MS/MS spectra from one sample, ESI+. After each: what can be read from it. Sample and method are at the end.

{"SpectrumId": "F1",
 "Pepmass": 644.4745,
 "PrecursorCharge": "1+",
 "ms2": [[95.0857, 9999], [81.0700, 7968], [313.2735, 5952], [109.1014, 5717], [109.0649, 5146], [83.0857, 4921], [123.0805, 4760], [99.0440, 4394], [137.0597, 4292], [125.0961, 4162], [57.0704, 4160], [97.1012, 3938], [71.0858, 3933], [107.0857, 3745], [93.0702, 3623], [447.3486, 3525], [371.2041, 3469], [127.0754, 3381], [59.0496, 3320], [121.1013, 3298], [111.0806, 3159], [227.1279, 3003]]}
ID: C35H66NO9+; most likely C35H62O9 as [M+NH4]+. No structure assigned. This scan alone may not settle the call. (p = 0.71). RT 353 s.
Peaks:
57.0704 C4H9+
59.0496 C3H7O+
71.0858 C5H11+
81.0700 C6H9+
83.0857 C6H11+
93.0702 C7H9+
95.0857 C7H11+
97.1012 C7H13+
99.0440 C5H7O2+
107.0857 C8H11+
109.0649 C7H9O+
109.1014 C8H13+
111.0806 C7H11O+
127.0754 C7H11O2+
137.0597 C8H9O2+
227.1279 C12H19O4+
313.2735 C19H37O3+

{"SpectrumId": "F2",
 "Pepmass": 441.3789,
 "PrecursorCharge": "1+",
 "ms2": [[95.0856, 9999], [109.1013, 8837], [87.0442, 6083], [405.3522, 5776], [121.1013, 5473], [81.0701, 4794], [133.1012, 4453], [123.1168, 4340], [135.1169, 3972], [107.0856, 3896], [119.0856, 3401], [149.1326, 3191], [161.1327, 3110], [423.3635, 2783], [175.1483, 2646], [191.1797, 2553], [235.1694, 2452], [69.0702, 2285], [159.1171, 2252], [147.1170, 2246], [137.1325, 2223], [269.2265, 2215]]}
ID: Fragments with one fitting formula: 161.1327 C12H17+, 159.1171 C12H15+, 149.1326 C11H17+, 147.1170 C11H15+, 137.1325 C10H17+, 135.1169 C10H15+, 123.1168 C9H15+, 119.0856 C9H11+, 109.1013 C8H13+, 107.0856 C8H11+, 95.0856 C7H11+, 87.0442 C4H7O2+, 81.0701 C6H9+, 69.0702 C5H9+. Formula candidates: C24H49N4O3+ (90% of fragment height). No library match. RT 353 s.

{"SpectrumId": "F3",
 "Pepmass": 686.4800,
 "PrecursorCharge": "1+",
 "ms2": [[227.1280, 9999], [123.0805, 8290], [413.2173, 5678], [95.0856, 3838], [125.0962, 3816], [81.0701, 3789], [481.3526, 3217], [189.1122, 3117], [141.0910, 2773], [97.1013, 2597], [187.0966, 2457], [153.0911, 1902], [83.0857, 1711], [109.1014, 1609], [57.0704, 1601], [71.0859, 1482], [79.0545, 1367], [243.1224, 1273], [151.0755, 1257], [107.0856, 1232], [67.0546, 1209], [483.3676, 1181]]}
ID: Tentative composition C37H68NO10+. RT 353 s.
Peaks:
57.0704 C4H9+
67.0546 C5H7+
71.0859 C5H11+
79.0545 C6H7+
81.0701 C6H9+
83.0857 C6H11+
95.0856 C7H11+
97.1013 C7H13+
107.0856 C8H11+
109.1014 C8H13+
141.0910 C8H13O2+
151.0755 C9H11O2+
153.0911 C9H13O2+
187.0966 C9H15O4+
189.1122 C9H17O4+
227.1280 C12H19O4+
243.1224 C12H19O5+
413.2173 C21H33O8+
481.3526 C28H49O6+
483.3676 C28H51O6+

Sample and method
Species: Homo sapiens
MS platform: Q Exactive
This injection: extract: ethanol-water (9:1); method: C18 positive ESI, Q Exactive; clinical group: healthy; material: oral cavity
Study: Amerindians UrbanizationGradient
Keywords: feces, urine, skin, urban
MassIVE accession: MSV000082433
